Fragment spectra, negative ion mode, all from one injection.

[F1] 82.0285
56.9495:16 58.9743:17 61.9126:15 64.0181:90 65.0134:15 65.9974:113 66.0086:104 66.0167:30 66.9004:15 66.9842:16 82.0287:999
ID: Neutral losses: H2O to 64.0181. Low-mass fragments fit 64.0181 C4H2N-. The spectrum may be mixed. It comes off at 3.8 min. Energy setting: 35.

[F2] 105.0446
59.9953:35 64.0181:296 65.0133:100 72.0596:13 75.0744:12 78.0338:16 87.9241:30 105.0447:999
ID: Low-mass fragments fit 78.0338 C5H4N-, 64.0181 C4H2N-. It comes off at 3.3 min. Energy setting: 35.

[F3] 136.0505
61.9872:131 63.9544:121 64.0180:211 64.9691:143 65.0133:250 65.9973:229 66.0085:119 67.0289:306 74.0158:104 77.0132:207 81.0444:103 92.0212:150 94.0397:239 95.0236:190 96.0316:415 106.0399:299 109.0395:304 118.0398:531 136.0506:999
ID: Neutral losses: H2O to 118.0398, HCN to 109.0395, CH2O to 106.0399, C2H2O to 94.0397. Low-mass fragments fit 118.0398 C6H4N3-, 109.0395 C5H5N2O-, 106.0399 C5H4N3-, 95.0236 C4H3N2O-, 94.0397 C4H4N3-, 81.0444 C4H5N2-, 67.0289 C3H3N2-, 64.0180 C4H2N-. It comes off at 2.6 min. Energy setting: 35.

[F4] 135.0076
65.0021:42[C4HO-] 91.0177:999 92.0210:11 135.0077:122[C7H3O3- precursor]
ID: C7H3O3-; most likely C7H4O3 as [M-H]-. No structure assigned. Estimated probability 0.84. It comes off at 1.7 min. Energy setting: 35.

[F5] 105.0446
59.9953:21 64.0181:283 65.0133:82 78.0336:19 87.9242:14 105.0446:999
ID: Low-mass fragments fit 78.0336 C5H4N-, 64.0181 C4H2N-. It comes off at 2.6 min. Energy setting: 35.

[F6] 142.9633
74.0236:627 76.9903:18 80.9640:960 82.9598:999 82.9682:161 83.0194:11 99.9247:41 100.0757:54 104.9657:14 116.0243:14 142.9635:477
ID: Likely inorganic or metal-containing ion. Estimated probability 0.80. It comes off at 3.9 min. Energy setting: 35.

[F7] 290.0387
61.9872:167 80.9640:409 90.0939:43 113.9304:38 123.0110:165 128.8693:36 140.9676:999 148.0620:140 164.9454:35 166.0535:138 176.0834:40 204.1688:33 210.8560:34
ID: Likely inorganic or metal-containing ion. Estimated probability 0.65. It comes off at 3.8 min. Energy setting: 35.

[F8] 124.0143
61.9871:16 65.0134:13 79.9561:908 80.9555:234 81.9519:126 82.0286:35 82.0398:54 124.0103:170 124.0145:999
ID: Likely inorganic or metal-containing ion. Estimated probability 0.80. It comes off at 3.2 min. Energy setting: 35.

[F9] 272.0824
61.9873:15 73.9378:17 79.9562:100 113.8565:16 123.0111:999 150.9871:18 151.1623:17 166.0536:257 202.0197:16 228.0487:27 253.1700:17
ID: Unassigned. It comes off at 3.4 min. Energy setting: 35.

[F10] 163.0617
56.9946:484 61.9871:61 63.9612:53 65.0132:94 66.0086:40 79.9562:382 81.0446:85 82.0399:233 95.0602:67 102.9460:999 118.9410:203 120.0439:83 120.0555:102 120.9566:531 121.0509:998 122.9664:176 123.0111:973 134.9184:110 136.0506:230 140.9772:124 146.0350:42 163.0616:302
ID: Neutral losses: C2H2O to 121.0509. Low-mass fragments fit 121.0509 C5H5N4-, 120.0555 C6H6N3-, 95.0602 C5H7N2-, 82.0399 C3H4N3-, 81.0446 C4H5N2-. The spectrum may be mixed. It comes off at 3.6 min. Energy setting: 35.

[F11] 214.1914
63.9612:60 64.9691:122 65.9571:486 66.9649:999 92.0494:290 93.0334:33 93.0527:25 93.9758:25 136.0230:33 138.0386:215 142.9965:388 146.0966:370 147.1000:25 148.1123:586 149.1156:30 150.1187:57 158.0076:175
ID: Not annotated. The spectrum may be mixed. It comes off at 2.1 min. Energy setting: 35.

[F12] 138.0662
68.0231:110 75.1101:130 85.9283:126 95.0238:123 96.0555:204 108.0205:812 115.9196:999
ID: Low-mass fragments fit 96.0555 C4H6N3-, 95.0238 C4H3N2O-. The spectrum may be mixed. It comes off at 1.9 min. Energy setting: 35.

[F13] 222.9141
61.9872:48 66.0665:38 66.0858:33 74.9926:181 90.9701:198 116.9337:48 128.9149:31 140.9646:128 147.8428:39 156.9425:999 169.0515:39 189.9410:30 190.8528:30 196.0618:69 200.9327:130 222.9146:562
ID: Likely inorganic or metal-containing ion. Estimated probability 0.80. It comes off at 2.6 min. Energy setting: 35.

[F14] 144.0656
74.0235:999[C2H4NO2-] 99.9246:17 100.0756:83[C5H10NO-] 144.0657:115[C6H10NO3- precursor]
ID: Tentative composition C6H10NO3-. Estimated probability 0.72. It comes off at 3.8 min. Energy setting: 35.
Possible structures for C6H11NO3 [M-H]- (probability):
- N-Isobutyrylglycine, CC(C)C(=O)NCC(=O)O (0.14)
- N-butyrylglycine, CCCC(=O)NCC(=O)O (0.07)
- something else (0.79)

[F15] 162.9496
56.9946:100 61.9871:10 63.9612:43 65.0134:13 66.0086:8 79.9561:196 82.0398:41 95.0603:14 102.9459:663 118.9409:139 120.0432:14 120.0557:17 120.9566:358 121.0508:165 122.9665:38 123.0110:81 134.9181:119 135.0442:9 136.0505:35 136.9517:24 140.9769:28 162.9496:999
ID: Unassigned. It comes off at 3.7 min. Energy setting: 35.

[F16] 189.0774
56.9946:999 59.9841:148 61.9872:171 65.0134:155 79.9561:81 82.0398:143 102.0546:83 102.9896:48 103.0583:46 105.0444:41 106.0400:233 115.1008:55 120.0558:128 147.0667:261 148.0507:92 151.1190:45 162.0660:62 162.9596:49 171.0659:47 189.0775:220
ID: Low-mass fragments fit 120.0558 C6H6N3-, 106.0400 C5H4N3-, 82.0398 C3H4N3-. The spectrum may be mixed. It comes off at 3.3 min. Energy setting: 35.

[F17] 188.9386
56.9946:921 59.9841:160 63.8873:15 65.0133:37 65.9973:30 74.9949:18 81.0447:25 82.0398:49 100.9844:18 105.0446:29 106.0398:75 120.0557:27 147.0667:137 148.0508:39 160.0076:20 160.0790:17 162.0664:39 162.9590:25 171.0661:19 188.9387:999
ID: Not annotated. It comes off at 1.5 min. Energy setting: 35.

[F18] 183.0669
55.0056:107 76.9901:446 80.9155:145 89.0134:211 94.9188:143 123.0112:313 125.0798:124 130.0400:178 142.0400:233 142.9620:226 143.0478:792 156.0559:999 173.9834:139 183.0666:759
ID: Tentative composition C9H11O4-. Much of the strong signal is not assigned to this ion. It comes off at 3.5 min. Energy setting: 35.

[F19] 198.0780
65.0133:359[C3HN2-] 65.9832:131 91.0289:202[C5H3N2-] 105.0445:143[C6H5N2-] 106.0396:209[C5H4N3-] 130.0398:264[C7H4N3-] 132.0556:210[C7H6N3-] 144.0560:181[C8H6N3-] 156.0556:388[C9H6N3-] 157.0514:353 157.9081:272 158.0585:174[C8H6N4-•] 171.0670:999 185.8681:126 198.0778:603[C10H8N5- precursor]
ID: Tentative composition C10H8N5-. Estimated probability 0.62. It comes off at 1.9 min. Energy setting: 35.

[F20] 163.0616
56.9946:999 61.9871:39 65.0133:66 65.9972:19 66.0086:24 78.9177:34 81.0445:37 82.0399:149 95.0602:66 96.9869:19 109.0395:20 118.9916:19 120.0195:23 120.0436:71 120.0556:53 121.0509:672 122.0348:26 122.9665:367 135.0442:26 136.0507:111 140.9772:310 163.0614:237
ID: Tentative composition C6H11O5-. This ion alone may not settle the call. Much of the strong signal is not assigned to this ion. It comes off at 1.3 min. Energy setting: 35.

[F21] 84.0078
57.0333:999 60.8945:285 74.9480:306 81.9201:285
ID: Likely inorganic or metal-containing ion. Estimated probability 0.65. It comes off at 0.9 min. Energy setting: 35.

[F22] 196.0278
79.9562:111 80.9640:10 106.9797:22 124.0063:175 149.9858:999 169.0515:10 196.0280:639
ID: Likely inorganic or metal-containing ion. Estimated probability 0.80. It comes off at 2.3 min. Energy setting: 35.

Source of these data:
MS platform: Q Exactive
Run type: standard
Method: HILIC negative mode DDA
Material: standard mix of compounds in water
This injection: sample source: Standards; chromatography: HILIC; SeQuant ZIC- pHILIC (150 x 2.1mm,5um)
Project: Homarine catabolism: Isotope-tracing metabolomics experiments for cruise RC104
